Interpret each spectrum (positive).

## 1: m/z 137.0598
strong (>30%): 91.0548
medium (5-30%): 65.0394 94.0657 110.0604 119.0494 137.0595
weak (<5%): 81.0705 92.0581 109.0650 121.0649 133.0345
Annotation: Likely formula C8H8O2 ([M+H]+, ion C8H9O2+). Energy setting: 27.5.
Fragment ions: 65.0394: C5H5+ (C3H4O2 lost); 91.0548: C7H7+ (CH2O2 lost); 119.0494: C8H7O+ (H2O lost); 137.0595: precursor
Structure candidates for C8H8O2 [M+H]+, most likely first: 3,4-Dihydroxystyrene, C=Cc1ccc(O)c(O)c1 (0.16); 2-hydroxy-3-methylcyclohepta-2,4,6-trien-1-one, Cc1ccccc(=O)c1O (0.04); 2'-Hydroxyacetophenone, CC(=O)c1ccccc1O (0.03); Phenylacetic acid, O=C(O)Cc1ccccc1 (0.03); none of these (0.74)

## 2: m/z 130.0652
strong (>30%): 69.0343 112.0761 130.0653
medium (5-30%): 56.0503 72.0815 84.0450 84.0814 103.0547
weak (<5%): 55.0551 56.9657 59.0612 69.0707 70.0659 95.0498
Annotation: Tentative composition C9H8N+. The call may need more than this one scan. Much of the strong signal is not assigned to this ion. Energy setting: 27.5.

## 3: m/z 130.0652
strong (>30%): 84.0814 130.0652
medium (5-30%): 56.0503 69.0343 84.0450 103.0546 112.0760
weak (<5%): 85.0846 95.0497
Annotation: Tentative composition C9H8N+. The call may need more than this one scan. Much of the strong signal is not assigned to this ion. Energy setting: 27.5.

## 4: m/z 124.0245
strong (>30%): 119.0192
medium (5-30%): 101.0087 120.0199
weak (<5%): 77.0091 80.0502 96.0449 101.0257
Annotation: Reads as magnesium adduct ion (MgC4H6NO2+). Energy setting: 27.5.

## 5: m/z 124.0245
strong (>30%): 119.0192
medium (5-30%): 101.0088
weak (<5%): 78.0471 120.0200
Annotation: Reads as magnesium adduct ion (MgC4H6NO2+). Energy setting: 27.5.

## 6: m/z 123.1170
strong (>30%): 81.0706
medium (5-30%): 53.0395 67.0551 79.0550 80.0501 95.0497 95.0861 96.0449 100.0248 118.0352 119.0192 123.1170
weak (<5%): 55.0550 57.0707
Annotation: Tentative composition C9H15+. The call may need more than this one scan. Energy setting: 27.5.
Fragment ions: 53.0395: C4H5+ (C5H10 lost); 55.0550: C4H7+ (C5H8 lost); 57.0707: C4H9+ (C5H6 lost); 67.0551: C5H7+ (C4H8 lost); 79.0550: C6H7+ (C3H8 lost); 81.0706: C6H9+ (C3H6 lost); 95.0861: C7H11+ (C2H4 lost); 123.1170: precursor

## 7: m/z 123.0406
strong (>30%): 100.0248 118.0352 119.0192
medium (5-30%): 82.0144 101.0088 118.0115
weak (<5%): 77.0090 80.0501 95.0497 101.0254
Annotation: Reads as magnesium adduct ion (MgC4H7N2O+). Energy setting: 27.5.

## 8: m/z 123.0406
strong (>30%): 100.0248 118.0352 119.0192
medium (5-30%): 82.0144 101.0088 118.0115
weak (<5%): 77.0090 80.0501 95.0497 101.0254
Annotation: Reads as magnesium adduct ion (MgC4H7N2O+). Energy setting: 27.5.

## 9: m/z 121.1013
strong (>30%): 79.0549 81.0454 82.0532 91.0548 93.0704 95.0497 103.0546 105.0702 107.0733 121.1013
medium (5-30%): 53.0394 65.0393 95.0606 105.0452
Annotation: Tentative composition C9H13+. Energy setting: 27.5.
Fragment ions: 53.0394: C4H5+ (C5H8 lost); 65.0393: C5H5+ (C4H8 lost); 79.0549: C6H7+ (C3H6 lost); 91.0548: C7H7+ (C2H6 lost); 93.0704: C7H9+ (C2H4 lost); 105.0702: C8H9+ (CH4 lost); 121.1013: precursor
Structure candidates, most likely first: 2,6-dimethylhept-5-en-3-yn-2-ol, CC(C)=CC#CC(C)(C)O as [M+H-H2O]+ (0.09); 1,2,4-Trimethylbenzene, Cc1ccc(C)c(C)c1 as [M+H]+ (0.05); 2-methylocta-3,5,7-trien-2-ol, C=CC=CC=CC(C)(C)O as [M+H-H2O]+ (0.03); none of these (0.83)

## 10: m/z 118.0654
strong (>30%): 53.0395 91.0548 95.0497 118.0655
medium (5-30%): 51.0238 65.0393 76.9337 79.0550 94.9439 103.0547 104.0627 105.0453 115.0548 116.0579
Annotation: Tentative composition C8H8N+. Energy setting: 27.5.

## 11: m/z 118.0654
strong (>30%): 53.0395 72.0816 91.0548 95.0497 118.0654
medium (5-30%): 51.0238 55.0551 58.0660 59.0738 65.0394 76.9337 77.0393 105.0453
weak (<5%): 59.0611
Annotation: Tentative composition C8H8N+. The call may need more than this one scan. Much of the strong signal is not assigned to this ion. Energy setting: 27.5.

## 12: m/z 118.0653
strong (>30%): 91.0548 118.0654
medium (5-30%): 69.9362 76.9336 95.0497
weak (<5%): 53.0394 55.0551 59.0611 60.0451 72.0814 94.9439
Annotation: Tentative composition C8H8N+. The call may need more than this one scan. Energy setting: 27.5.
Fragment ions: 53.0394: C4H5+ (C4H3N lost); 91.0548: C7H7+ (HCN lost); 118.0654: precursor

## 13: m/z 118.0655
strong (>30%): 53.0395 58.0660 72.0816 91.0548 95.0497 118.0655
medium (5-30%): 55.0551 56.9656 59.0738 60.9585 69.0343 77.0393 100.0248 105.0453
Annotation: Composition C8H8N+; not identified further. Much of the strong signal is not assigned to this ion. Energy setting: 27.5.

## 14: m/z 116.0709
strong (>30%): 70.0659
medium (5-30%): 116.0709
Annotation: Likely formula C5H9NO2 ([M+H]+, ion C5H10NO2+). Likely class: Carboxylic acids and derivatives. Energy setting: 27.5.
Fragment ions: 70.0659: C4H8N+ (CH2O2 lost); 116.0709: precursor
Structure candidates for C5H9NO2 [M+H]+, most likely first: Proline, O=C(O)C1CCCN1 (0.36); Allylglycine, C=CCC(N)C(=O)O (0.04); 2-amino-3-methylbut-3-enoic acid, C=C(C)C(N)C(=O)O (0.03); none of these (0.57)

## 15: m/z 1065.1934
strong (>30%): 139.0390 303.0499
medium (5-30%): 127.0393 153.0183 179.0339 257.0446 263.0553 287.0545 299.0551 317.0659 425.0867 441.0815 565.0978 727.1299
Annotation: Small ions: 139.0390 C7H7O3+, 127.0393 C6H7O3+. Energy setting: 27.5.

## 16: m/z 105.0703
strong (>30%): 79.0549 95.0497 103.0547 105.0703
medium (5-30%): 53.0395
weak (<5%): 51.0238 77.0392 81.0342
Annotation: Composition C8H9+; not identified further. Energy setting: 27.5.

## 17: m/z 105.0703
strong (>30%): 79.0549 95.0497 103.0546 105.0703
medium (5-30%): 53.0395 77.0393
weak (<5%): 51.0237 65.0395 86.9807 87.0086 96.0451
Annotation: Composition C8H9+; not identified further. Energy setting: 27.5.

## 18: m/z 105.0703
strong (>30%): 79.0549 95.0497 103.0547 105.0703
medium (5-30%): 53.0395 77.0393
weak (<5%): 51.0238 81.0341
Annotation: Composition C8H9+; not identified further. Energy setting: 27.5.

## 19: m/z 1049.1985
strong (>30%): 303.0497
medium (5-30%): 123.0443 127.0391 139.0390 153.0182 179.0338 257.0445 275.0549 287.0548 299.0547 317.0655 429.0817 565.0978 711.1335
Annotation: Small ions: 139.0390 C7H7O3+, 127.0391 C6H7O3+, 123.0443 C7H7O2+. Energy setting: 27.5.

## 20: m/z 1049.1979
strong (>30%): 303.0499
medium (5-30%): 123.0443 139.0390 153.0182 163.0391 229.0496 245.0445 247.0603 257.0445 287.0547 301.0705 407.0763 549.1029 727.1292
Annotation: Small ions: 139.0390 C7H7O3+, 123.0443 C7H7O2+. Energy setting: 27.5.

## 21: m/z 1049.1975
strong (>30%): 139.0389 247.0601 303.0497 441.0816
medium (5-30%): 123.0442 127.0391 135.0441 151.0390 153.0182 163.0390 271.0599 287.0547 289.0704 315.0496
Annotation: Small ions: 139.0389 C7H7O3+, 127.0391 C6H7O3+, 123.0442 C7H7O2+. Energy setting: 27.5.

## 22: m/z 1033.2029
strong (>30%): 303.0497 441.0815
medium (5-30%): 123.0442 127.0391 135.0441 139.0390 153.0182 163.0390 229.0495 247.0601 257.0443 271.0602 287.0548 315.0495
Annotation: Small ions: 139.0390 C7H7O3+, 127.0391 C6H7O3+, 123.0442 C7H7O2+. Energy setting: 27.5.

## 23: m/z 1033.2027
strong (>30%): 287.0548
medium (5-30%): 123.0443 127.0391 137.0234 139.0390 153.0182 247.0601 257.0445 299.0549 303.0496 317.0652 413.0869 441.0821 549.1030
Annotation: Small ions: 139.0390 C7H7O3+, 127.0391 C6H7O3+, 123.0443 C7H7O2+. Energy setting: 27.5.

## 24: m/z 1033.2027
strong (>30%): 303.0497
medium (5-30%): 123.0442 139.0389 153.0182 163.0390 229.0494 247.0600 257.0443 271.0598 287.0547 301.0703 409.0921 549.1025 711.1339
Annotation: Small ions: 139.0389 C7H7O3+, 123.0442 C7H7O2+. Energy setting: 27.5.

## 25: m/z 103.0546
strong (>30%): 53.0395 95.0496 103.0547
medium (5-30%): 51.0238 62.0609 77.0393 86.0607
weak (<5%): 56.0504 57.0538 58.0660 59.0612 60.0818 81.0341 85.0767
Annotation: Tentative composition C8H7+. The call may need more than this one scan. Energy setting: 27.5.

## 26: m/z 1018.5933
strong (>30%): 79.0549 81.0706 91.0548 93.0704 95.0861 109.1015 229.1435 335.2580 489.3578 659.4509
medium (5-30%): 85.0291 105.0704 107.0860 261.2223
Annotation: Tentative composition C51H88NO19+. Energy setting: 27.5.
Fragment ions: 79.0549: C6H7+; 81.0706: C6H9+; 85.0291: C4H5O2+; 91.0548: C7H7+; 93.0704: C7H9+; 95.0861: C7H11+; 105.0704: C8H9+; 107.0860: C8H11+; 109.1015: C8H13+; 229.1435: C12H21O4+; 261.2223: C18H29O+; 335.2580: C21H35O3+; 489.3578: C30H49O5+; 659.4509: C39H63O8+

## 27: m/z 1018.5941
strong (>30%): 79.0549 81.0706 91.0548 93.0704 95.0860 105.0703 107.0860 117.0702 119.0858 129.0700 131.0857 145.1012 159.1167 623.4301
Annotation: Small ions: 159.1167 C12H15+, 145.1012 C11H13+, 131.0857 C10H11+, 129.0700 C10H9+, 119.0858 C9H11+, 117.0702 C9H9+, 107.0860 C8H11+, 105.0703 C8H9+, 95.0860 C7H11+, 93.0704 C7H9+. Energy setting: 27.5.

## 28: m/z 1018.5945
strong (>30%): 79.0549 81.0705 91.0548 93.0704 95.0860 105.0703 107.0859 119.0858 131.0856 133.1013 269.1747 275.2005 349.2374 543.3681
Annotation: Tentative composition C51H88NO19+. Energy setting: 27.5.
Fragment ions: 79.0549: C6H7+; 81.0705: C6H9+; 91.0548: C7H7+; 93.0704: C7H9+; 95.0860: C7H11+; 105.0703: C8H9+; 107.0859: C8H11+; 119.0858: C9H11+; 131.0856: C10H11+; 133.1013: C10H13+; 269.1747: C15H25O4+; 275.2005: C18H27O2+; 349.2374: C21H33O4+

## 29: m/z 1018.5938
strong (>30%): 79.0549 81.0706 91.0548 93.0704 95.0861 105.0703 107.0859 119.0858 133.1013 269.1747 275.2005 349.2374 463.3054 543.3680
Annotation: Tentative composition C51H88NO19+. Energy setting: 27.5.
Fragment ions: 79.0549: C6H7+; 81.0706: C6H9+; 91.0548: C7H7+; 93.0704: C7H9+; 95.0861: C7H11+; 105.0703: C8H9+; 107.0859: C8H11+; 119.0858: C9H11+; 133.1013: C10H13+; 269.1747: C15H25O4+; 275.2005: C18H27O2+; 349.2374: C21H33O4+; 463.3054: C27H43O6+

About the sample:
Organism listed for the study: Indigofera bungeana
Instrument: Q Exactive
Data set: Reference metabolome of Indigofera bungeana, several tissues, redundant spectra removed
